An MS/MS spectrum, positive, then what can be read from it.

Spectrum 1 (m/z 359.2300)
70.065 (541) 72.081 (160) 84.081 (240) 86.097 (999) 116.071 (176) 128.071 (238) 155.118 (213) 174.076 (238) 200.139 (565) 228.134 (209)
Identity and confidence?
Tentatively Asn-Leu-Ile, CCC(C)C(NC(=O)C(CC(C)C)NC(=O)C(N)CC(N)=O)C(=O)O or a related isomer (C16H30N4O5, [M+H]+). This scan alone may not settle the call. Estimated probability 0.51. tR 2.2 min.
Annotated peaks: 228.134 = C10H18N3O3+ (C6H13NO2 lost); 200.139 = C9H18N3O2+ (C7H13NO3 lost); 174.076 = C7H12NO4+ (C9H19N3O lost); 155.118 = C8H15N2O+; 128.071 = C6H10NO2+; 116.071 = C5H10NO2+; 86.097 = C5H12N+; 84.081 = C5H10N+; 72.081 = C4H10N+; 70.065 = C4H8N+

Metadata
Sample origin: Mus musculus
Acquired on: Q Exactive
Study design: Fecal metabolomics of mice subjected to sleep disruption compared with undisturbed controls. Mice on regular chow or high-fat diet were sampled before sleep disruption and 2 and 4 days after it began.
Preparation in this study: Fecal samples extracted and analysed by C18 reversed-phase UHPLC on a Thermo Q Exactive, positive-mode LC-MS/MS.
Run details: latitude and longitude as deposited: 42.06 N, 87.67 W; treatment: sleep disruption; strain: C57BL/6N; method: C18 RP UHPLC, Q Exactive, positive mode; material: feces; medium: regular chow diet; time: before sleep disruption
Study: ONR MouseStudy
Accession: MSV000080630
